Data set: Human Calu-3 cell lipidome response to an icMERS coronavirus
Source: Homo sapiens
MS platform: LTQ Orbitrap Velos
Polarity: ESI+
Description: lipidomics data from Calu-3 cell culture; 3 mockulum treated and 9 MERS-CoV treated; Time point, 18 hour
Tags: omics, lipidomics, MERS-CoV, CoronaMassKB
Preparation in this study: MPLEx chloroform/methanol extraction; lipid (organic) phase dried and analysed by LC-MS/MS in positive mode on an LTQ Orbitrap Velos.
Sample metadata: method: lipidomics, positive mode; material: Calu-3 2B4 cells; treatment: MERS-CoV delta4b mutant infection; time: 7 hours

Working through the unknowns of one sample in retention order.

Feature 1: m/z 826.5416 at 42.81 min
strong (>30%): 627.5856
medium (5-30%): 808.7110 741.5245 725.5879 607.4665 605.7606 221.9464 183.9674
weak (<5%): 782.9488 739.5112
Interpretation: Best ion formula, uncertain: C41H81NO13P+. This ion alone may not settle the call.

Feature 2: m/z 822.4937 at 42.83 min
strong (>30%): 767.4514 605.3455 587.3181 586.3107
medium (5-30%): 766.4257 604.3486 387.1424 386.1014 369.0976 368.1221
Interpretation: Best ion formula, uncertain: C44H72NO13+. Estimated probability 0.56.
Peak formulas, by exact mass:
- 587.3181 = C33H47O9+
- 586.3107 = C33H46O9+•
- 387.1424 = C21H23O7+
- 386.1014 = C23H16NO5+
- 369.0976 = C23H15NO4+•

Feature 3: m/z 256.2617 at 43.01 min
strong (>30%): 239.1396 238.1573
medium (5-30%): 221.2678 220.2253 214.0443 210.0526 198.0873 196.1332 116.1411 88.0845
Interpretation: Best ion formula, uncertain: C16H34NO+. Much of the strong signal is not assigned to this ion.

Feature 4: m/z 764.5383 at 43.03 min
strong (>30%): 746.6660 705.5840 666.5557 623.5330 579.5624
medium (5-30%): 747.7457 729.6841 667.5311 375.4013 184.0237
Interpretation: Best ion formula, uncertain: C40H79NO10P+.

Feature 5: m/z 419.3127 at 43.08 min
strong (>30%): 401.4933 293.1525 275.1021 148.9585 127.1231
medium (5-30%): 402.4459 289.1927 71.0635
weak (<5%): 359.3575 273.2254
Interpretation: Ion formula C26H43O4+; adduct and structure open. A better scan would help confirm this. Much of the strong signal is not assigned to this ion.

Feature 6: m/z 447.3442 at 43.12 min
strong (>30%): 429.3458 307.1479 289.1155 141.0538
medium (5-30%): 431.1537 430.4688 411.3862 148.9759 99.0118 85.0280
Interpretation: Best ion formula, uncertain: C28H47O4+. Much of the strong signal is not assigned to this ion.

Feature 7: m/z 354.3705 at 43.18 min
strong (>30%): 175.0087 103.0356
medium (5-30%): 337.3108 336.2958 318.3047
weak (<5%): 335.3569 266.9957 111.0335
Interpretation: Best ion formula, uncertain: C23H48NO+. A better scan would help confirm this.

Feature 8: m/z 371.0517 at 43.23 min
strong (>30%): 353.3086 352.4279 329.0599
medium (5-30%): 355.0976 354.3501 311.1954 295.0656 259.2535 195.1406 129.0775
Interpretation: Likely metal adduct ion. A better scan would help confirm this. Estimated probability 0.76.

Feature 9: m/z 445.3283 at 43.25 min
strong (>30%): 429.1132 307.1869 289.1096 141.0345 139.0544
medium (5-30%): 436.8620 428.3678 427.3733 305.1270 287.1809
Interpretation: Best ion formula, uncertain: C28H45O4+. A better scan would help confirm this. Much of the strong signal is not assigned to this ion.

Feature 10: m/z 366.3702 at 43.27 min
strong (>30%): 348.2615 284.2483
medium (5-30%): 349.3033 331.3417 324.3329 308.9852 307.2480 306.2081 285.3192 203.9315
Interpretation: Ion formula C24H48NO+; adduct and structure open. A better scan would help confirm this.

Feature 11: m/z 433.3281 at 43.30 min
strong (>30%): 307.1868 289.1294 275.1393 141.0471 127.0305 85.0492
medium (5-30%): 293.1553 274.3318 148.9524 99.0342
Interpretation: Best ion formula, uncertain: C27H45O4+. A better scan would help confirm this. Much of the strong signal is not assigned to this ion.

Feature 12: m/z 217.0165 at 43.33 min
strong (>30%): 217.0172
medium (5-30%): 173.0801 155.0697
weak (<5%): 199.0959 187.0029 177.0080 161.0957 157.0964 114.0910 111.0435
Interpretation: By mass alone: 111.0435 C6H7O2+.

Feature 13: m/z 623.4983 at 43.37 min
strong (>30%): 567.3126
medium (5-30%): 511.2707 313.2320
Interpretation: Ion formula C41H67O4+; adduct and structure open. A better scan would help confirm this. Much of the strong signal is not assigned to this ion.

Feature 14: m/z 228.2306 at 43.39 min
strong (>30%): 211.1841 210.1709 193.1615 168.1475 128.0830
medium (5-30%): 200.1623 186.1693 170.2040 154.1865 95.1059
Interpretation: Best ion formula, uncertain: C14H30NO+. Much of the strong signal is not assigned to this ion.

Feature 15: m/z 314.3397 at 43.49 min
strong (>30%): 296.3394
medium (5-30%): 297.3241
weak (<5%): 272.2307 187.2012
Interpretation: Best ion formula, uncertain: C20H44NO+. A better scan would help confirm this.
